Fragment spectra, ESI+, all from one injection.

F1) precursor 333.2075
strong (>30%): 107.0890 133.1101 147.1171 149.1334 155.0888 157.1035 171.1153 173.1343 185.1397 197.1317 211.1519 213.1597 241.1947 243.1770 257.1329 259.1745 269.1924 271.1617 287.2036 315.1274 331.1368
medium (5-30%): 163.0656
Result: Tentative composition C20H29O4+. Some main peaks are unassigned, so the spectrum may be mixed. Retention 257 s.

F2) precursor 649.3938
strong (>30%): 469.3268 487.3430 [C30H47O5+]
medium (5-30%): 105.0733 119.0849 [C9H11+] 133.0993 163.1086 173.1267 209.1126 257.1455 301.1786 [C19H25O3+] 423.3168 449.2561 [C25H37O7+] 451.3080 [C26H43O6+] 452.3192 470.3283 485.3186 488.3420 647.3636 647.4083
weak (<5%): 251.1672 373.1440 393.1886 [C21H29O7+]
Result: Tentative composition C36H57O10+. A better scan would help confirm this. Retention 266 s.

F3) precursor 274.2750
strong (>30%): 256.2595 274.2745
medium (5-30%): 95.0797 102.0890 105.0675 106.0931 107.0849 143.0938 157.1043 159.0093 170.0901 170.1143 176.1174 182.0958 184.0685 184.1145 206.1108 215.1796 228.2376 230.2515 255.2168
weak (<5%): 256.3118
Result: Composition C16H36NO2+; not identified further. A better scan would help confirm this. Retention 299 s.

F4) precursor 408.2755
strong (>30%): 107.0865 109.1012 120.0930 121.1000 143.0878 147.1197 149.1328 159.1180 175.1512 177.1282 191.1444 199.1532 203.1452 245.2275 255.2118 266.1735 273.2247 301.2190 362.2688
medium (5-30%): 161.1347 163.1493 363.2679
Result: Tentative composition C23H38NO5+. Retention 322 s.

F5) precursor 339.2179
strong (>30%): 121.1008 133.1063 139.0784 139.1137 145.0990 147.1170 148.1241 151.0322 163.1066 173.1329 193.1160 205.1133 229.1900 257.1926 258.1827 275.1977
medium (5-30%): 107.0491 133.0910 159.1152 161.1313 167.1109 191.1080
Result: Tentative composition C19H31O5+. Some main peaks are unassigned, so the spectrum may be mixed. Retention 277 s.

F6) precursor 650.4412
strong (>30%): 271.2063 [C19H27O+] 289.2162 [C19H29O2+] 299.2021 [C20H27O2+] 317.2083 [C20H29O3+] 334.2361 [C20H32NO3+]
medium (5-30%): 145.1020 [C11H13+] 189.1241 195.1364 [C12H19O2+] 253.1959 [C19H25+] 254.1982 272.2086 289.1707 290.2162 300.2038 318.2108 327.2071 335.2065 335.2325 336.2209 647.4223
weak (<5%): 155.1105 648.3096
Result: Tentative composition C40H60NO6+. A better scan would help confirm this. Retention 308 s.

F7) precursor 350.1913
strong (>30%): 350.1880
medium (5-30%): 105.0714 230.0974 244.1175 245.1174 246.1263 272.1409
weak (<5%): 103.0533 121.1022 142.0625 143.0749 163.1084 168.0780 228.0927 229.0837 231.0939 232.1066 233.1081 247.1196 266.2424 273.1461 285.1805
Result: Fragments with one fitting formula: 121.1022 C9H13+. Formula candidates: C16H33NO3PS+ 0.15. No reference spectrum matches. Retention 327 s.

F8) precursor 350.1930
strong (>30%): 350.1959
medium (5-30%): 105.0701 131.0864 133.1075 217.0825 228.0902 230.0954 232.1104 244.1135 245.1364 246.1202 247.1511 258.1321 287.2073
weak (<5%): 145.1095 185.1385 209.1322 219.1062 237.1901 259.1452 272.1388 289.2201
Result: Fragments with one fitting formula: 131.0864 C10H11+, 105.0701 C8H9+. No formula scored well. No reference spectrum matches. Retention 327 s.

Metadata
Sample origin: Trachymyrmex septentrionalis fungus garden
Acquired on: maXis
Run details: extract: dichloromethane-methanol 2:1; material: fungus garden; method: reverse phase C18, ESI positive, maXis Q-TOF; latitude and longitude as deposited: 34.92 N, 79.35 W
Study: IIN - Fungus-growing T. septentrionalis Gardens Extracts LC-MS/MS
Tags: Trachymyrmex septentrionalis, Fungus-growing ants
